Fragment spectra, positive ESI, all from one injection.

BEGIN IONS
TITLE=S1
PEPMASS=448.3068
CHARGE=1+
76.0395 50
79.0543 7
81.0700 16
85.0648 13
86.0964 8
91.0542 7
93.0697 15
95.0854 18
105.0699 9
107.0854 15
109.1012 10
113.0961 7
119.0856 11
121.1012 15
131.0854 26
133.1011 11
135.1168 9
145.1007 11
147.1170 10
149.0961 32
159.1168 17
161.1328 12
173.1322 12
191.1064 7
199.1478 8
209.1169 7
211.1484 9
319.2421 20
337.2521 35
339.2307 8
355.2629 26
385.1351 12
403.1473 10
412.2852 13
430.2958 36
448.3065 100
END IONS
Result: Ion formula probably C26H42NO5+. A better scan would help confirm this. Estimated probability 0.63. tR 4.7 min.
Peaks: m/z 448.3065 precursor; m/z 430.2958 C26H40NO4+ loss of H2O; m/z 412.2852 C26H38NO3+ loss of 2 H2O; m/z 355.2629 C24H35O2+ loss of C2H7NO3; m/z 339.2307 C23H31O2+; m/z 337.2521 C24H33O+; m/z 319.2421 C24H31+; m/z 211.1484 C16H19+; m/z 209.1169 C12H17O3+; m/z 199.1478 C15H19+; m/z 191.1064 C12H15O2+; m/z 173.1322 C13H17+; m/z 161.1328 C12H17+; m/z 159.1168 C12H15+; m/z 149.0961 C10H13O+; m/z 147.1170 C11H15+; m/z 145.1007 C11H13+; m/z 135.1168 C10H15+; m/z 131.0854 C10H11+; m/z 121.1012 C9H13+; m/z 119.0856 C9H11+; m/z 113.0961 C7H13O+; m/z 109.1012 C8H13+; m/z 107.0854 C8H11+; m/z 105.0699 C8H9+; m/z 95.0854 C7H11+; m/z 93.0697 C7H9+; m/z 91.0542 C7H7+; m/z 86.0964 C5H12N+; m/z 85.0648 C5H9O+; m/z 81.0700 C6H9+; m/z 79.0543 C6H7+; m/z 76.0395 C2H6NO2+

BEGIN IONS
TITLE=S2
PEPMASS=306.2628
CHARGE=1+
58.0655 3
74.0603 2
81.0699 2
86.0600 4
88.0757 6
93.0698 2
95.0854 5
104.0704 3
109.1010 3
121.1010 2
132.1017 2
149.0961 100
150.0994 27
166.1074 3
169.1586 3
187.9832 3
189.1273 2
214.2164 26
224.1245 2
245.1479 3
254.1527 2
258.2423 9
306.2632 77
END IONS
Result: Ion formula probably C16H36NO4+. A better scan would help confirm this. Estimated probability 0.86. tR 4.7 min.
Peaks: m/z 306.2632 precursor; m/z 258.2423 C15H32NO2+ loss of CH4O2; m/z 214.2164 C13H28NO+ loss of C3H8O3; m/z 149.0961 C10H13O+; m/z 95.0854 C7H11+; m/z 88.0757 C4H10NO+
Chance of each structure for C16H35NO4 [M+H]+: 3-[decyl(2,3-dihydroxypropyl)amino]propane-1,2-diol, CCCCCCCCCCN(CC(O)CO)CC(O)CO, p=7%; CCCCCCCCCC[N+]([O-])(CCO)CCOCCO (in silico), p=5%; something else, p=88%

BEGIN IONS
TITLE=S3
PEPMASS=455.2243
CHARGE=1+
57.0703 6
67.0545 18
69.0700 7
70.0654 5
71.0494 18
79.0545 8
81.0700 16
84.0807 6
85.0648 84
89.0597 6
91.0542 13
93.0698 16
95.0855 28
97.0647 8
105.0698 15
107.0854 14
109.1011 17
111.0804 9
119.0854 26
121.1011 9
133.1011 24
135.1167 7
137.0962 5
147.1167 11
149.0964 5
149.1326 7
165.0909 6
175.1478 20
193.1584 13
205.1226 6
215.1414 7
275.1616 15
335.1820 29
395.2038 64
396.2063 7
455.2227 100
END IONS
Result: Likely formula C21H36O9 ([M+Na]+, ion C21H36NaO9+). Estimated probability 0.77. tR 4.7 min.
Peaks: m/z 455.2227 precursor; m/z 395.2038 C19H32NaO7+ loss of C2H4O2; m/z 335.1820 C17H28NaO5+; m/z 275.1616 C15H24NaO3+; m/z 215.1414 C13H20NaO+; m/z 205.1226 C13H17O2+; m/z 193.1584 C13H21O+; m/z 175.1478 C13H19+; m/z 165.0909 C10H13O2+; m/z 149.1326 C11H17+; m/z 149.0964 C10H13O+; m/z 147.1167 C11H15+; m/z 137.0962 C9H13O+; m/z 135.1167 C10H15+; m/z 121.1011 C9H13+; m/z 119.0854 C9H11+; m/z 111.0804 C7H11O+; m/z 109.1011 C8H13+; m/z 107.0854 C8H11+; m/z 105.0698 C8H9+; m/z 97.0647 C6H9O+; m/z 95.0855 C7H11+; m/z 93.0698 C7H9+; m/z 91.0542 C7H7+; m/z 89.0597 C4H9O2+; m/z 85.0648 C5H9O+; m/z 81.0700 C6H9+; m/z 79.0545 C6H7+; m/z 71.0494 C4H7O+; m/z 69.0700 C5H9+; m/z 67.0545 C5H7+; m/z 57.0703 C4H9+

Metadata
Species: Homo sapiens
MS platform: Q Exactive
Study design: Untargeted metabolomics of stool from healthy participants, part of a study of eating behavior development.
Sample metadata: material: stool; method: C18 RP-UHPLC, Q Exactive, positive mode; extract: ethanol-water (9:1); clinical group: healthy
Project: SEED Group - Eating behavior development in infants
Keywords: Metabolomics
